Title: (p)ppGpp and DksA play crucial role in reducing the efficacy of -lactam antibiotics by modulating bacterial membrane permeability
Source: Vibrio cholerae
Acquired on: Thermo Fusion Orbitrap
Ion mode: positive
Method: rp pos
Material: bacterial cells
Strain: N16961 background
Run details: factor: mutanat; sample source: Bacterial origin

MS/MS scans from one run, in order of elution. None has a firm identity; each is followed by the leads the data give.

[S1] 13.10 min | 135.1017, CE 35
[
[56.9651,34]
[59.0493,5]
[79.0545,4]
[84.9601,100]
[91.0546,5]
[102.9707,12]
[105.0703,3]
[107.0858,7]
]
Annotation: Best ion formula, uncertain: C6H15O3+. Some main peaks are unassigned, so the spectrum may be mixed. The spectrum may be mixed.

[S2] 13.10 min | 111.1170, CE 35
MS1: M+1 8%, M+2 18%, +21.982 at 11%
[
[51.9275,28]
[55.0545,53] <C4H7+ loss of C4H8>
[59.9864,27]
[69.0701,100] <C5H9+ loss of C3H6>
[76.1095,33]
[91.0543,39]
]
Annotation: The ion is C8H15+. A better scan would help confirm this.

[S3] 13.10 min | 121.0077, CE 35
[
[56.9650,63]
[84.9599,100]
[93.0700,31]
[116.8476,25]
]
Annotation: Probably not a sample metabolite as such: calcium adduct ion, CaC4H5N2+. A better scan would help confirm this. The spectrum may be mixed.

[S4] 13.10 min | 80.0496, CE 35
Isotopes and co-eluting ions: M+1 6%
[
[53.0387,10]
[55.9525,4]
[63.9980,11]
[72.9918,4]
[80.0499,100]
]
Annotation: Best ion formula, uncertain: C5H6N+.

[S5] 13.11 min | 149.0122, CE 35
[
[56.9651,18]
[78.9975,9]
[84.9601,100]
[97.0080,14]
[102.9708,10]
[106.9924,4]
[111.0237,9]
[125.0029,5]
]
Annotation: Probably not a sample metabolite as such: calcium adduct ion, CaC3H9O4+. The spectrum may be mixed.

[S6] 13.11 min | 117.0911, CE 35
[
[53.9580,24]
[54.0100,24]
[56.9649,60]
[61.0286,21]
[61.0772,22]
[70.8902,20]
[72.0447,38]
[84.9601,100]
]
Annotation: Ion C6H13O2+, likely [M+H]+ of C6H12O2; structure open. Some main peaks are unassigned, so the spectrum may be mixed. The spectrum may be mixed.

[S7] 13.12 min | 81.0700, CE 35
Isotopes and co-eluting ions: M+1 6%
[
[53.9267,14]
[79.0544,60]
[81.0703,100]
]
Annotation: The ion is C6H9+. A better scan would help confirm this.

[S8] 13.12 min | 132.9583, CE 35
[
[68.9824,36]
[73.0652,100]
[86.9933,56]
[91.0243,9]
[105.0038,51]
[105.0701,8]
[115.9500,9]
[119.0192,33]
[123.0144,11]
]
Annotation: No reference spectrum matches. No formula scored well. The spectrum may be mixed.

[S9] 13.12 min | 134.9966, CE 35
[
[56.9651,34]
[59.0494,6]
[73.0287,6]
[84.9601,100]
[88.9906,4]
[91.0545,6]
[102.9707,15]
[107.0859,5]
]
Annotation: Probably not a sample metabolite as such: calcium adduct ion, CaC2H7O4+. The spectrum may be mixed.

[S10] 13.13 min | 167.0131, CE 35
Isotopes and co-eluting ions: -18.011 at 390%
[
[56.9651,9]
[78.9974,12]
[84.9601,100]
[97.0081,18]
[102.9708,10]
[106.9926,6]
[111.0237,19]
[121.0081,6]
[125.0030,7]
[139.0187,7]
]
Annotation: Probably not a sample metabolite as such: calcium adduct ion, CaC5H7N2O2+.

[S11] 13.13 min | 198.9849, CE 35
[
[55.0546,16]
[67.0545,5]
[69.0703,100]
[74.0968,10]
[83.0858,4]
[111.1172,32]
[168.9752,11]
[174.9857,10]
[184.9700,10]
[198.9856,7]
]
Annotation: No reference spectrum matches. No formula scored well. The spectrum may be mixed.

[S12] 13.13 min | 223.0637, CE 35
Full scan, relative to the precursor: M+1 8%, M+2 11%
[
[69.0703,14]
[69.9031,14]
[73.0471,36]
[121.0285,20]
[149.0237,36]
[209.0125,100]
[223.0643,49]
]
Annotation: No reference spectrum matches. No formula scored well. Small ions: 69.0703 C5H9+.

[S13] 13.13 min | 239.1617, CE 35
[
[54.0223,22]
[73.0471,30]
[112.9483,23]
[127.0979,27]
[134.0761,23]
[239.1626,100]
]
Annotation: Likely siloxane background ion. A better scan would help confirm this. The spectrum may be mixed.

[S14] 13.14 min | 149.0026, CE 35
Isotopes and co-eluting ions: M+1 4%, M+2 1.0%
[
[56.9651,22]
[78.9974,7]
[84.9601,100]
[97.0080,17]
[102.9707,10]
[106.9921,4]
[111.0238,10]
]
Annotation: Probably not a sample metabolite as such: calcium adduct ion, CaC5H5N2O+.

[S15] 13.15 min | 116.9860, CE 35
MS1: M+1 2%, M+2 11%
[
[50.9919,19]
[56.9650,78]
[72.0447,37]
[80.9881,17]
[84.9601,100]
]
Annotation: Likely inorganic or metal-containing ion.
